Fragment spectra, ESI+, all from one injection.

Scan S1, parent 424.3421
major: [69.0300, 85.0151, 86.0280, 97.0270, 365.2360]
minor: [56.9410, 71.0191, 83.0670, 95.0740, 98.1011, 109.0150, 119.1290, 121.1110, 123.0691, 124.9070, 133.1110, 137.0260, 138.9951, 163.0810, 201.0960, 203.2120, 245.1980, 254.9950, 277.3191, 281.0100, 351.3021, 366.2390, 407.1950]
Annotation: Ion formula probably C25H46NO4+. RT = 14.7 min

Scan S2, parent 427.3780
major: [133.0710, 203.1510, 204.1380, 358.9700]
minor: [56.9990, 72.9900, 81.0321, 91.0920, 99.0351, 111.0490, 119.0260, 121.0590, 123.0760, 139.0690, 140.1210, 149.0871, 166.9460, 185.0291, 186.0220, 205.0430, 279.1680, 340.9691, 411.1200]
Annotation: The ion is C26H51O4+. A better scan would help confirm this. Some main peaks are unassigned, so the spectrum may be mixed. RT = 14.7 min

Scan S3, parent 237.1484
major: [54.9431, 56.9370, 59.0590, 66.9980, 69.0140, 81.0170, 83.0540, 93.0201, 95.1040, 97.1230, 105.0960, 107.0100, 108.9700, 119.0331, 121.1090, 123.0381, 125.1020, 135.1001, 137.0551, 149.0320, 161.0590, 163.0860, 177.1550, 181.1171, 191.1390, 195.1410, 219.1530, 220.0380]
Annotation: Ion formula probably C14H21O3+. A better scan would help confirm this. Some main peaks are unassigned, so the spectrum may be mixed. RT = 14.7 min

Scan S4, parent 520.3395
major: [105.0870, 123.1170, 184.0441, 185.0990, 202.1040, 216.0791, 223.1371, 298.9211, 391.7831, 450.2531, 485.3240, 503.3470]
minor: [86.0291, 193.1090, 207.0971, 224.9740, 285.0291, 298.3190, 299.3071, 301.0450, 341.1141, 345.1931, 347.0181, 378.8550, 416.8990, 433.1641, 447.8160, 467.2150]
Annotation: Ion formula probably C26H51NO7P+. RT = 14.7 min

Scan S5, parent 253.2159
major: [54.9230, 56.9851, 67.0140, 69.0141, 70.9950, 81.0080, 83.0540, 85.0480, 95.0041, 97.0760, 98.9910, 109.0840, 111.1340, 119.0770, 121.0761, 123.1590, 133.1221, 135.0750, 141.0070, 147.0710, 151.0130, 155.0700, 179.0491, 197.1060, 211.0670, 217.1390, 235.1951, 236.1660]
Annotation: No confident match or formula. RT = 14.7 min

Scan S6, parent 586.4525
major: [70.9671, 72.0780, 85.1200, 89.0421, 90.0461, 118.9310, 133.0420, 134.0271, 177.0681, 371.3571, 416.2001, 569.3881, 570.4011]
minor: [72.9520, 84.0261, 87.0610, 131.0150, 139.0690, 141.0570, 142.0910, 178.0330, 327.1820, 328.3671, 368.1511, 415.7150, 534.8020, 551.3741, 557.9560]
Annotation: The ion is C29H64NO10+. A better scan would help confirm this. Some main peaks are unassigned, so the spectrum may be mixed. RT = 14.7 min

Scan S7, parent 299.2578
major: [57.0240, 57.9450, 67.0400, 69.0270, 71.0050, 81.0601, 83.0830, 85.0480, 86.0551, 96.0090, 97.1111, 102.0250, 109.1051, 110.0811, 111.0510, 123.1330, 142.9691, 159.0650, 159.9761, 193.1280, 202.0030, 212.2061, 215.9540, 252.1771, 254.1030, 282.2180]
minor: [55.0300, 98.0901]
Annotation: Ion formula probably C18H35O3+. Some main peaks are unassigned, so the spectrum may be mixed. RT = 14.7 min

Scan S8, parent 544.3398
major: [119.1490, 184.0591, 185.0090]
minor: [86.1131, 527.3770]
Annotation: Ion formula probably C28H51NO7P+. A better scan would help confirm this. RT = 14.7 min.
Peak formulas, by exact mass: 184.0591 C8H10NO4+

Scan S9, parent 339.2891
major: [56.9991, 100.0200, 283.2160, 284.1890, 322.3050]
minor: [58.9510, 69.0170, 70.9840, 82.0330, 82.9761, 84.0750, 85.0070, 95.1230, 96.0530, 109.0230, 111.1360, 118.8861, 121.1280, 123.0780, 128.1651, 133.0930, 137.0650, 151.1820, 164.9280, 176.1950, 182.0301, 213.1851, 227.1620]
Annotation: Ion formula probably C21H39O3+. A better scan would help confirm this. Some main peaks are unassigned, so the spectrum may be mixed. RT = 14.7 min

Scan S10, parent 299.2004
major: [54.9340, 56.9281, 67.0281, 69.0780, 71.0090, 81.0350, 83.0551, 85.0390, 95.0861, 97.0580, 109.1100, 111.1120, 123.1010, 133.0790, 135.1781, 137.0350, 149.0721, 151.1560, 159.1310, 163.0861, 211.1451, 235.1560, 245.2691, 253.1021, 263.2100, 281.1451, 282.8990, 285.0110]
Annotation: Ion formula probably C20H27O2+. Some main peaks are unassigned, so the spectrum may be mixed. RT = 14.7 min

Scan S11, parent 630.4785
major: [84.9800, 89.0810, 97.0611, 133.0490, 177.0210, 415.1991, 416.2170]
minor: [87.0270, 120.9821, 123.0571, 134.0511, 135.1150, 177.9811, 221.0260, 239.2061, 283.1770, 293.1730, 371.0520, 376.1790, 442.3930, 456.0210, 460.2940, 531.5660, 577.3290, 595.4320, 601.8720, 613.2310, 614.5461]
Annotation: The ion is C31H68NO11+. A better scan would help confirm this. RT = 14.7 min

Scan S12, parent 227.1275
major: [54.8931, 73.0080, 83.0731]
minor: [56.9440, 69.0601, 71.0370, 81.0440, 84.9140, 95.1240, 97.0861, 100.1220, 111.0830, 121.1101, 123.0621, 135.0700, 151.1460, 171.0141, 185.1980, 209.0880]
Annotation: The ion is C12H19O4+. A better scan would help confirm this. Some main peaks are unassigned, so the spectrum may be mixed. RT = 14.7 min

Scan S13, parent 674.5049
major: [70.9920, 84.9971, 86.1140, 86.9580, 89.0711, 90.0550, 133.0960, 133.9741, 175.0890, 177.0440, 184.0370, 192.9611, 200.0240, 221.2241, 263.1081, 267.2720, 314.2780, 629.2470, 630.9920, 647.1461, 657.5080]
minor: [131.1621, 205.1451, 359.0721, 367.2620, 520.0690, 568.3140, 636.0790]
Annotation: The ion is C33H72NO12+. A better scan would help confirm this. Some main peaks are unassigned, so the spectrum may be mixed. RT = 14.7 min

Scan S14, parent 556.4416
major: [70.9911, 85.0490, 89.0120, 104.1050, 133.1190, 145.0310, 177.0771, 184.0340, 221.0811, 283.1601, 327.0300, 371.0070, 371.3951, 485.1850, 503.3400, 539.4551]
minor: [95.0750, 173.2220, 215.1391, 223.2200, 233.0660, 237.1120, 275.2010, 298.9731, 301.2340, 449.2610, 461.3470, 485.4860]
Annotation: Ion formula probably C28H62NO9+. A better scan would help confirm this. Some main peaks are unassigned, so the spectrum may be mixed. RT = 14.7 min

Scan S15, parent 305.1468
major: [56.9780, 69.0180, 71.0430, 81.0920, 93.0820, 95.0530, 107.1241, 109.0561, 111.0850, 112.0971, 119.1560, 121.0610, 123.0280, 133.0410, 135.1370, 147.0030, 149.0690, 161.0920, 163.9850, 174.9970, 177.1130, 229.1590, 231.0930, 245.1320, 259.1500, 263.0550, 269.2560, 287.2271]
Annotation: Ion formula probably C14H22N2NaO4+. Another ion of the same compound would help confirm this. RT = 14.7 min

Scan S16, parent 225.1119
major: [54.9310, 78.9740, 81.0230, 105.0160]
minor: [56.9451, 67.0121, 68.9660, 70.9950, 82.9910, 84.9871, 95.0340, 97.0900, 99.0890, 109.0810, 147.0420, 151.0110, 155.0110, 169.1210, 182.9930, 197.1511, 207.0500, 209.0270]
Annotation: The ion is C12H17O4+. A better scan would help confirm this. Some main peaks are unassigned, so the spectrum may be mixed. RT = 14.7 min

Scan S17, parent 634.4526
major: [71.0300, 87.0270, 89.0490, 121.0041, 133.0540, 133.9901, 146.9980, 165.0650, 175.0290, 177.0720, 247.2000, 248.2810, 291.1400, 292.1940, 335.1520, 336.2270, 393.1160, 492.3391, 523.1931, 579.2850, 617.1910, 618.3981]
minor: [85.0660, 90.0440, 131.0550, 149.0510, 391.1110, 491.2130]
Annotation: The ion is C33H64NO10+. A better scan would help confirm this. Some main peaks are unassigned, so the spectrum may be mixed. RT = 14.7 min

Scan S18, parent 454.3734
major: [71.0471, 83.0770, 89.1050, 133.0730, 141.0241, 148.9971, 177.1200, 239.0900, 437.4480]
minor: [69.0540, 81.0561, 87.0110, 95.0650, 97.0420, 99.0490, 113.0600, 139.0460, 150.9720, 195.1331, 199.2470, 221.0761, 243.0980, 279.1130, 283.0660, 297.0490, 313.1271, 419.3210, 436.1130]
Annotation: The ion is C23H52NO7+. A better scan would help confirm this. Some main peaks are unassigned, so the spectrum may be mixed. RT = 14.7 min

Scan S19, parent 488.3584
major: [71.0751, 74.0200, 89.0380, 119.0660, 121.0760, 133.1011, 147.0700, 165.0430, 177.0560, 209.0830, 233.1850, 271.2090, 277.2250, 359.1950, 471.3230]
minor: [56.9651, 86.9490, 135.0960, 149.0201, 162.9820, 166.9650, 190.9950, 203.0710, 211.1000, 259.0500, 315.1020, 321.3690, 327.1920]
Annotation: The ion is C26H50NO7+. A better scan would help confirm this. RT = 14.7 min

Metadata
Sample origin: Homo sapiens
MS platform: Orbitrap Eclipse
This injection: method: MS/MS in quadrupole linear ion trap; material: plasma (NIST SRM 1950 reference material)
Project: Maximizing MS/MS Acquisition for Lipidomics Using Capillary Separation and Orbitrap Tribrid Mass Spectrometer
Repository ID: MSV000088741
